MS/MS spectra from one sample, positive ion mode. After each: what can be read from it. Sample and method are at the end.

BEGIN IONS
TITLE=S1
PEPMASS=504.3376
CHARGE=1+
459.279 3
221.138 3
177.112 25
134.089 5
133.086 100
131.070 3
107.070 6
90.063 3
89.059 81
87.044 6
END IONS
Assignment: [M+NH4]+ of C22H46O11; best candidate, uncertain: CCOCCOCCOCCOCCOCCOCCOCCOCCOCCOCCO. Elutes at 3.7 min.
Peak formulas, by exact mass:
- 87.044 C4H7O2+
- 89.059 C4H9O2+
- 107.070 C4H11O3+
- 133.086 C6H13O3+
- 177.112 C8H17O4+
Structure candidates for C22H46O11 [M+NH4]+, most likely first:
- CCOCCOCCOCCOCCOCCOCCOCCOCCOCCOCCO (64%)
- OCCOCCOCCOCCOCCCCOCCOCCOCCOCCOCCO (3%)
- not listed (33%)

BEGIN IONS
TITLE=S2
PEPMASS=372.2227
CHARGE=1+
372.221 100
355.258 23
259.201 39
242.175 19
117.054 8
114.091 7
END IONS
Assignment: Ion formula C15H34NO9+; adduct and structure open. This scan alone may not settle the call. Elutes at 3.7 min.

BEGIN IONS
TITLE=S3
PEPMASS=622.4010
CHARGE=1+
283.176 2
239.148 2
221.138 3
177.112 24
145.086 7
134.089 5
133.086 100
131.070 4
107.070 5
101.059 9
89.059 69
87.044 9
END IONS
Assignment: Ion C27H60NO14+, likely [M+NH4]+ of C27H56O14; structure open. Likely class: Organooxygen compounds. Elutes at 3.8 min.
Peak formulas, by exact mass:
- 87.044 C4H7O2+
- 89.059 C4H9O2+
- 101.059 C5H9O2+
- 107.070 C4H11O3+
- 133.086 C6H13O3+
- 145.086 C7H13O3+
- 177.112 C8H17O4+
Structure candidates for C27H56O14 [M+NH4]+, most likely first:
- COCCOCCOCCOCCOCCOCCOCCOCCOCCOCCOCCOCCOCCO (24%)
- OCCOCCOCCOCCOCCOCCOCCCOCCOCCOCCOCCOCCOCCO (in silico) (4%)
- CC(COCCOCCOCCOCCOCCOCCO)OCCOCCOCCOCCOCCOCCO (in silico) (3%)
- CC(O)COCCOCCOCCOCCOCCOCCOCCOCCOCCOCCOCCOCCO (in silico) (3%)
- not listed (66%)

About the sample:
Source given for the study: environmental samples
Acquired on: LTQ Orbitrap Elite
Sample: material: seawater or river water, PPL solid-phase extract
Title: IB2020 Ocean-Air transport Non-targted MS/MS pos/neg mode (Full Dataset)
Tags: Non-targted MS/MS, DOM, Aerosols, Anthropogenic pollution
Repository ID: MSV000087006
